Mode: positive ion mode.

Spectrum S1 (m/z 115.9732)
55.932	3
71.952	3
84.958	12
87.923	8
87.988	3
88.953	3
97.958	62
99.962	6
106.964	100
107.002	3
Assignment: Reads as inorganic or metal-containing ion. Confidence 0.80. Retention time: 1460 s.

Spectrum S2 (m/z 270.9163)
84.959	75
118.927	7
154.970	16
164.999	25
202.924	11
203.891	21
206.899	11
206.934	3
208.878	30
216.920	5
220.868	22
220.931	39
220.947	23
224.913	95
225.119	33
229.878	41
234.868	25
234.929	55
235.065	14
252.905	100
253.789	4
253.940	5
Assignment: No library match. No confident formula. Neutral losses: H2O to 252.905, CH2O2 + H2O to 206.899. Retention time: 1456 s.

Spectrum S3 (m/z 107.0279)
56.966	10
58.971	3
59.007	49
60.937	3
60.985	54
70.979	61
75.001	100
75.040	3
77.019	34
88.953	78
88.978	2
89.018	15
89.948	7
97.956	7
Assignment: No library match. No confident formula. Neutral losses: H2O to 89.018, CH4O to 75.001, C2H6O to 60.985. Retention time: 1449 s.

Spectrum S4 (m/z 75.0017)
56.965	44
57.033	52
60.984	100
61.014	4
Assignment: Best ion formula, uncertain: CH3N2S+. This ion alone may not settle the call. Confidence 0.89. Retention time: 1415 s.

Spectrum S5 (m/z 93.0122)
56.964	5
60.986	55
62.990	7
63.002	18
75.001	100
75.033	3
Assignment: Likely formula CH4N2OS ([M+H]+, ion CH5N2OS+). Confidence 0.84. Retention time: 1459 s.
Candidates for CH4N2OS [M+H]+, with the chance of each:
- hydroxythiourea, NC(=S)NO (11%)
- diazenyl-methyl-oxidosulfanium, C[S+]([O-])N=N (7%)
- hydroxy (1E)-N-aminomethanimidothioate, NN=CSO (4%)
- hydroxy carbamimidothioate, N=C(N)SO (3%)
- methoxysulfanyldiazene, COSN=N (3%)
- not listed (72%)

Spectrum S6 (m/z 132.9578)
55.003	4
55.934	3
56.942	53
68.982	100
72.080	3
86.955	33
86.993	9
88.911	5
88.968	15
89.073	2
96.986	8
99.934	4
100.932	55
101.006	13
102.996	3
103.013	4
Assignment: Reads as inorganic or metal-containing ion. Confidence 0.80. Retention time: 1472 s.

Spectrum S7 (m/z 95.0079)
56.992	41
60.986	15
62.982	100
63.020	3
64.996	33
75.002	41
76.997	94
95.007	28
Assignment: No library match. No confident formula. Neutral losses: H2O to 76.997, HF to 75.002, CH4O to 62.982. Retention time: 1497 s.

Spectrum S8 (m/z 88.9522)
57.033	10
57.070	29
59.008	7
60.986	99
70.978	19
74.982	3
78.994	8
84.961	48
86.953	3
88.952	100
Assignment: Reads as inorganic or metal-containing ion. Confidence 0.80. Retention time: 1429 s.

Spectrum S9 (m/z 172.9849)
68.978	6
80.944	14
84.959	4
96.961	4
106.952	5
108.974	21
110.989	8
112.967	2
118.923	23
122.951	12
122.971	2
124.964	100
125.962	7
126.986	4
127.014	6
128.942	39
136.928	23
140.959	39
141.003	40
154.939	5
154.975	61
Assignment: Reads as inorganic or metal-containing ion. Confidence 0.80. Retention time: 1497 s.

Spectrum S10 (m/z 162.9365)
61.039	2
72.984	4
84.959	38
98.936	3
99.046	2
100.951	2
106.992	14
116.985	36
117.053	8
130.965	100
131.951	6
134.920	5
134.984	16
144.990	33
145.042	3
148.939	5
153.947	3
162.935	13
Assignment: Reads as inorganic or metal-containing ion. Confidence 0.80. Retention time: 1494 s.

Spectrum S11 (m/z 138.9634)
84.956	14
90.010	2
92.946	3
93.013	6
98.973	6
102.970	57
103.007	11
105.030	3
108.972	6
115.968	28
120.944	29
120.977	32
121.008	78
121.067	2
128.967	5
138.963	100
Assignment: Reads as inorganic or metal-containing ion. Confidence 0.80. Retention time: 1421 s.

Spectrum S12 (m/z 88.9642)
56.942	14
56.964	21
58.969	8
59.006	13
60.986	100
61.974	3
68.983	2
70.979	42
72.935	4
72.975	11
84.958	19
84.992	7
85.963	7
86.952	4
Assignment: Reads as inorganic or metal-containing ion. Confidence 0.80. Retention time: 1449 s.

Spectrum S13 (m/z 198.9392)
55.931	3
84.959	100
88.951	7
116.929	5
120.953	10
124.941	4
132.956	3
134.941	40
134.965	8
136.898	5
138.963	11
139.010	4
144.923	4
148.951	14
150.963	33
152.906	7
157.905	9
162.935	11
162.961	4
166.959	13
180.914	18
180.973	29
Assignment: Reads as inorganic or metal-containing ion. Confidence 0.80. Retention time: 1416 s.

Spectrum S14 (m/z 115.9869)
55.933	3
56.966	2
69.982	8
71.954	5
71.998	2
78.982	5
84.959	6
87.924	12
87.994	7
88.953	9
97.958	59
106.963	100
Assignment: Reads as inorganic or metal-containing ion. Confidence 0.80. Retention time: 1458 s.

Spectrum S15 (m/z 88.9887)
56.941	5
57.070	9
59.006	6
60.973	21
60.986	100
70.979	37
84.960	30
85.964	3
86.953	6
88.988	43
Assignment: Reads as inorganic or metal-containing ion. Confidence 0.80. Retention time: 1415 s.

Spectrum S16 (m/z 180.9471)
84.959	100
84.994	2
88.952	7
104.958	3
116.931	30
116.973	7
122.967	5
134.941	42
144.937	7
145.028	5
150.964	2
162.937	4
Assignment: Reads as inorganic or metal-containing ion. Confidence 0.80. Retention time: 1486 s.

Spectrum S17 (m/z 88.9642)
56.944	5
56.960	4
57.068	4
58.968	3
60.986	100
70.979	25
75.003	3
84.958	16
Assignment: Reads as inorganic or metal-containing ion. Confidence 0.80. Retention time: 1413 s.

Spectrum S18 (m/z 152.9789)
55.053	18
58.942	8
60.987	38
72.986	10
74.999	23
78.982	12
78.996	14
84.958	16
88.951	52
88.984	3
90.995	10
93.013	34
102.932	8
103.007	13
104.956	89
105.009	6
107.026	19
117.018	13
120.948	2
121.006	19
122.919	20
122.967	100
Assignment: Reads as inorganic or metal-containing ion. Confidence 0.80. Retention time: 1468 s.

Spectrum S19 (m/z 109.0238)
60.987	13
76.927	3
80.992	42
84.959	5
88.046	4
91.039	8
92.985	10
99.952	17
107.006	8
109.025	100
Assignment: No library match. No confident formula. Neutral losses: C2H4 to 80.992. Retention time: 1478 s.

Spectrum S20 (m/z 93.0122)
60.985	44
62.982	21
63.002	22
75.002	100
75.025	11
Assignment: Likely formula CH4N2OS ([M+H]+, ion CH5N2OS+). Confidence 0.82. Retention time: 1490 s.
Candidates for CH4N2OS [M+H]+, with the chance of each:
- hydroxythiourea, NC(=S)NO (11%)
- diazenyl-methyl-oxidosulfanium, C[S+]([O-])N=N (7%)
- hydroxy (1E)-N-aminomethanimidothioate, NN=CSO (4%)
- hydroxy carbamimidothioate, N=C(N)SO (3%)
- methoxysulfanyldiazene, COSN=N (3%)
- not listed (72%)

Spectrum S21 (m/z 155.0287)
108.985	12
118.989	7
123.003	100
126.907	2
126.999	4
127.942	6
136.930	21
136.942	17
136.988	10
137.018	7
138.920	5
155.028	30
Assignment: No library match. No confident formula. Neutral losses: CH4O to 123.003, C2H6O to 108.985. Retention time: 1432 s.

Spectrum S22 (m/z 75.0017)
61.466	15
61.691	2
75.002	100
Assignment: Best ion formula, uncertain: CH3N2S+. This ion alone may not settle the call. Retention time: 1476 s.

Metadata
MS platform: 6545 Q-TOF LC/MS
Run type: blank
Title: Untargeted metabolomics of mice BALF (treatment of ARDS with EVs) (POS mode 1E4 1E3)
Keywords: BALF, Mouse, ARDS, lung inflammation, Extracellular vesicles
